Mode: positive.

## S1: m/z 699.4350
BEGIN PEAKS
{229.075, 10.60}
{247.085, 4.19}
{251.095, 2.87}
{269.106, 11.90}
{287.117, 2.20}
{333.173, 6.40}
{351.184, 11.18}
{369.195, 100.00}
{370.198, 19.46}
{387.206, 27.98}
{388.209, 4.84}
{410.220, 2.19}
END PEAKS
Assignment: Ion formula probably C37H63O12+. A better scan would help confirm this. Some main peaks are unassigned, so the spectrum may be mixed. It comes off at 179 s.

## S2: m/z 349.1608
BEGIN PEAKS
{67.055, 7.03} = C5H7+
{81.070, 7.35} = C6H9+
{83.086, 4.59} = C6H11+
{93.070, 5.28} = C7H9+
{95.086, 8.06} = C7H11+
{97.101, 4.58} = C7H13+
{105.034, 4.97} = C7H5O+
{107.086, 4.33} = C8H11+
{109.101, 10.44} = C8H13+
{125.096, 7.54} = C8H13O+
{135.117, 4.46} = C10H15+
{149.060, 9.08} = C9H9O2+
{155.107, 11.45} = C9H15O2+
{159.102, 4.35} = C8H15O3+
{173.117, 26.39} = C9H17O3+
{189.112, 6.20} = C9H17O4+
{277.216, 6.81}
{349.162, 100.00} = C17H26NaO6+ (precursor)
END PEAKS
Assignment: Ion formula probably C17H26NaO6+. Confidence 0.51. It comes off at 182 s.
Chance of each structure for C17H26O6 [M+Na]+: 2-[2-[2-(2-ethoxyethoxy)ethoxy]ethoxy]ethyl benzoate, CCOCCOCCOCCOCCOC(=O)c1ccccc1: 49% | not listed: 51%

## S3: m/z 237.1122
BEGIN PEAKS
{97.065, 4.91} = C6H9O+
{105.034, 100.00} = C7H5O+
{106.037, 7.53}
{115.075, 11.47} = C6H11O2+
{163.075, 71.14} = C10H11O2+ (C3H6O2 lost)
{164.079, 8.60}
END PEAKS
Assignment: Ion C13H17O4+, likely [M+H]+ of C13H16O4; structure open. Class: Benzene and substituted derivatives. A better scan would help confirm this. Confidence 0.87. It comes off at 185 s.

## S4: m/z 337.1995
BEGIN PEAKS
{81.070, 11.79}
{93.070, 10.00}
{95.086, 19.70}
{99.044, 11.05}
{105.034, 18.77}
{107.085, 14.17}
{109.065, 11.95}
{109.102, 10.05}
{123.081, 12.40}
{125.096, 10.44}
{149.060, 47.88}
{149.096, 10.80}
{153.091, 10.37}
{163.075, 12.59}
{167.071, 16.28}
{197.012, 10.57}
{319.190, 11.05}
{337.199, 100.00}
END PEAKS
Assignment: Losses from the precursor: H2O to 319.190. By mass alone: 125.096 C8H13O+, 123.081 C8H11O+, 109.102 C8H13+, 109.065 C7H9O+, 107.085 C8H11+, 99.044 C5H7O2+, 95.086 C7H11+, 93.070 C7H9+, 81.070 C6H9+. No formula scored well. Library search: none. It comes off at 185 s.

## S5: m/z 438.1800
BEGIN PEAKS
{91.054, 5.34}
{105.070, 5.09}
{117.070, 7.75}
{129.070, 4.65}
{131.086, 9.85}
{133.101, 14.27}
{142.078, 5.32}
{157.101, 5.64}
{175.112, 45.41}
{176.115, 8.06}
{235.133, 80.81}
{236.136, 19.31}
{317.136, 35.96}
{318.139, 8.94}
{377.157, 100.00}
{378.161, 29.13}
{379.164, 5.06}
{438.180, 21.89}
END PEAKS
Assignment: Ion formula probably C20H30NaO9+. The selected precursor is its M+1 isotope peak. Confidence 0.55. It comes off at 184 s.

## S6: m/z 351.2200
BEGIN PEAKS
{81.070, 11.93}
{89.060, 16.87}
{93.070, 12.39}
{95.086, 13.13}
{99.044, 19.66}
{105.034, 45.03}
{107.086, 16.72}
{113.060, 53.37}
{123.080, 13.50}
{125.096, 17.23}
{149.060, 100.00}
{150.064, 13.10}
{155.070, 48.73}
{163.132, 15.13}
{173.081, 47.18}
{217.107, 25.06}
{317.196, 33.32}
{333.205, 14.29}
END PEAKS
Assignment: Candidate ion formulas, none certain: C17H35O5S+, score 0.58. The first would be C17H34O5S as [M+H]+. Under C17H35O5S+: fragment formulas: 217.107 C10H17O5+, 173.081 C8H13O4+, 163.132 C8H19O3+, 155.070 C8H11O3+, 149.060 C9H9O2+, 125.096 C8H13O+, 123.080 C8H11O+, 113.060 C6H9O2+, 107.086 C8H11+, 105.034 C7H5O+, 99.044 C5H7O2+, 95.086 C7H11+, 93.070 C7H9+, 81.070 C6H9+. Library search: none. It comes off at 183 s.

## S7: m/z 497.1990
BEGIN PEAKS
{91.054, 13.77} = C7H7+
{95.049, 40.16} = C6H7O+
{105.070, 9.30} = C8H9+
{117.070, 75.83} = C9H9+
{129.070, 10.21} = C10H9+
{131.086, 18.92} = C10H11+
{133.101, 23.84} = C10H13+
{157.101, 18.08} = C12H13+
{175.112, 37.84} = C12H15O+
{257.115, 13.82} = C14H18NaO3+
{259.094, 17.83} = C13H16NaO4+
{261.109, 10.64} = C13H18NaO4+
{317.136, 26.39} = C16H22NaO5+
{377.157, 46.00} = C18H26NaO7+
{378.161, 9.89}
{437.178, 64.50} = C20H30NaO9+ (C2H4O2 lost)
{438.181, 16.28}
{497.199, 100.00} = C22H34NaO11+ (precursor)
END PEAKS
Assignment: Ion C22H34NaO11+, likely [M+Na]+ of C22H34O11; structure open. Confidence 0.80. It comes off at 183 s.

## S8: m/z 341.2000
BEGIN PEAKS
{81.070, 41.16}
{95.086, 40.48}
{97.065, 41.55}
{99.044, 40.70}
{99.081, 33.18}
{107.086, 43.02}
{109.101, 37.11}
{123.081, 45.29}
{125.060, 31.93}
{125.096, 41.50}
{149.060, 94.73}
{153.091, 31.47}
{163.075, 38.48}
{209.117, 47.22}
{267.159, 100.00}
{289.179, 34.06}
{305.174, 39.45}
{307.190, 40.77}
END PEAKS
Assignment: By mass alone: 125.096 C8H13O+, 125.060 C7H9O2+, 123.081 C8H11O+, 109.101 C8H13+, 107.086 C8H11+, 99.081 C6H11O+, 99.044 C5H7O2+, 97.065 C6H9O+, 95.086 C7H11+, 81.070 C6H9+. No formula scored well. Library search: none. It comes off at 185 s.

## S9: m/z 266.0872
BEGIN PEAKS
{57.034, 5.10} = C3H5O+
{59.050, 100.00} = C3H7O+
{81.034, 3.89}
{81.070, 4.88} = C6H9+
{93.070, 4.31} = C7H9+
{95.049, 6.77} = C6H7O+
{95.085, 5.29} = C7H11+
{105.034, 80.81} = C7H5O+
{106.037, 4.79}
{107.086, 4.22} = C8H11+
{119.086, 3.92}
{121.101, 3.86}
{150.984, 16.13}
{163.075, 37.50}
{212.985, 8.92}
{235.005, 14.38}
{249.148, 5.41}
{253.016, 26.61}
END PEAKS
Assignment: Ion formula probably C9H16NO8+. This spectrum alone may not be enough to confirm it. Confidence 0.64. It comes off at 181 s.

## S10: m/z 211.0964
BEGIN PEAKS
{55.055, 2.42}
{81.070, 2.05}
{85.065, 8.61} = C5H9O+
{95.049, 2.63}
{99.044, 10.61} = C5H7O2+
{101.060, 3.70}
{105.034, 58.89} = C7H5O+
{105.070, 2.47}
{106.037, 4.82}
{113.060, 5.61} = C6H9O2+ (C5H6O2 lost)
{119.086, 2.14}
{133.101, 6.63} = C10H13+ (CH2O4 lost)
{147.117, 2.17}
{149.060, 100.00} = C9H9O2+ (C2H6O2 lost)
{150.063, 10.91}
{175.112, 4.10}
{193.122, 3.65}
END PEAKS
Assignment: Tentatively 2-(2-Hydroxyethoxy)ethyl benzoate, O=C(OCCOCCO)c1ccccc1 or a related isomer (C11H14O4, [M+H]+). Class: Benzene and substituted derivatives. Confidence 0.52. It comes off at 182 s.
Chance of each structure for C11H14O4 [M+H]+: 2-(2-Hydroxyethoxy)ethyl benzoate, O=C(OCCOCCO)c1ccccc1: 43% | not listed: 57%

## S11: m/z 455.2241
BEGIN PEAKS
{83.086, 1.29} = C6H11+
{97.101, 3.31} = C7H13+
{99.044, 1.42} = C5H7O2+
{107.086, 1.72} = C8H11+
{109.065, 1.33} = C7H9O+
{123.081, 1.11} = C8H11O+
{125.096, 6.34} = C8H13O+
{135.080, 1.12} = C9H11O+
{149.060, 1.57} = C9H9O2+
{171.102, 1.75} = C9H15O3+
{189.112, 5.45} = C9H17O4+
{211.094, 19.78} = C9H16NaO4+
{212.098, 2.51}
{245.138, 4.83} = C12H21O5+
{267.120, 15.27} = C12H20NaO5+
{268.123, 2.06}
{409.257, 1.73}
{455.224, 100.00} = C21H36NaO9+ (precursor)
END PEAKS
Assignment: Ion formula probably C21H36NaO9+. It comes off at 184 s.

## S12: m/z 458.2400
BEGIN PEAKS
{59.050, 12.09} = C3H7O+
{71.049, 14.00} = C4H7O+
{89.060, 21.83} = C4H9O2+
{95.086, 13.83} = C7H11+
{99.044, 21.29} = C5H7O2+
{107.086, 14.07} = C8H11+
{109.065, 11.22} = C7H9O+
{109.101, 12.35} = C8H13+
{111.080, 10.58} = C7H11O+
{115.039, 10.86} = C5H7O3+
{121.101, 10.11} = C9H13+
{123.080, 10.56} = C8H11O+
{125.096, 25.63} = C8H13O+
{149.060, 100.00} = C9H9O2+
{193.086, 23.25} = C11H13O3+
{209.117, 12.56} = C12H17O3+
{307.117, 13.37}
{458.234, 20.72} = C22H36NO9+ (precursor)
END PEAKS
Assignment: Ion C22H36NO9+, likely [M+NH4]+ of C22H32O9; structure open. Confidence 0.88. It comes off at 184 s.

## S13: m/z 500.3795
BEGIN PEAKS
{57.034, 6.82} = C3H5O+
{59.050, 100.00} = C3H7O+
{60.053, 2.82}
{115.075, 3.40}
{117.091, 38.67} = C6H13O2+
{118.094, 2.15}
{175.133, 15.81} = C9H19O3+
{233.175, 4.88} = C12H25O4+
{447.347, 2.07}
END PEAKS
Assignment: [M+NH4]+ of C24H50O9, probably PPG (8), CC(O)COC(C)COC(C)COC(C)COC(C)COC(C)COC(C)COC(C)CO. Confidence 0.72. It comes off at 186 s.
Chance of each structure for C24H50O9 [M+NH4]+: PPG (8), CC(O)COC(C)COC(C)COC(C)COC(C)COC(C)COC(C)COC(C)CO: 72% | CC(O)COC(C)COC(C)COC(C)COCC(C)OCC(C)OCC(C)OCC(C)O: 6% | not listed: 22%

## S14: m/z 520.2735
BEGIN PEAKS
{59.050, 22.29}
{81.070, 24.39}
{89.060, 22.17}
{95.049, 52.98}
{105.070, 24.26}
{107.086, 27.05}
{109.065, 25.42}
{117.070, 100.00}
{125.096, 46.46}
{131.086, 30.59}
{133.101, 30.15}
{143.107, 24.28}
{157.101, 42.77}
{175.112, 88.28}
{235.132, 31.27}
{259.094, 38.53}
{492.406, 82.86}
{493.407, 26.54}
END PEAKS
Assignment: By mass alone: 157.101 C12H13+, 143.107 C8H15O2+, 133.101 C10H13+, 131.086 C10H11+, 125.096 C8H13O+, 117.070 C9H9+, 107.086 C8H11+, 105.070 C8H9+, 95.049 C6H7O+, 89.060 C4H9O2+, 81.070 C6H9+, 59.050 C3H7O+. Commonly read as 89.060 (polyethylene glycol unit), though other structures fit. No formula scored well. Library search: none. It comes off at 184 s.

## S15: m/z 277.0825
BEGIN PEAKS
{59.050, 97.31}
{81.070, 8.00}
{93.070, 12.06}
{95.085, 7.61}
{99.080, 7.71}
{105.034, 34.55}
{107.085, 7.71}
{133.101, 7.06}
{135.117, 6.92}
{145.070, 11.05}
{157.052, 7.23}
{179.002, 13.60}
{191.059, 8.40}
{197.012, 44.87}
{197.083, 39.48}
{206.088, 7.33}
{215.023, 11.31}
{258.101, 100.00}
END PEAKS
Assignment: By mass alone: 135.117 C10H15+, 133.101 C10H13+, 107.085 C8H11+, 99.080 C6H11O+, 95.085 C7H11+, 93.070 C7H9+, 81.070 C6H9+, 59.050 C3H7O+. No formula scored well. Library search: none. It comes off at 181 s.

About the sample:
Source: Homo sapiens
MS platform: Q Exactive
Study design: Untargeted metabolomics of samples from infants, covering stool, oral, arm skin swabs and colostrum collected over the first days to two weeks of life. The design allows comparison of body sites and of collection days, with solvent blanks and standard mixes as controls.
This injection: time: day 4; extract: ethanol-water (9:1); material: oral cavity swab; method: C18 reverse phase, positive ESI, Q Exactive
Tags: SEED, untargeted metabolomics, fecal
Repository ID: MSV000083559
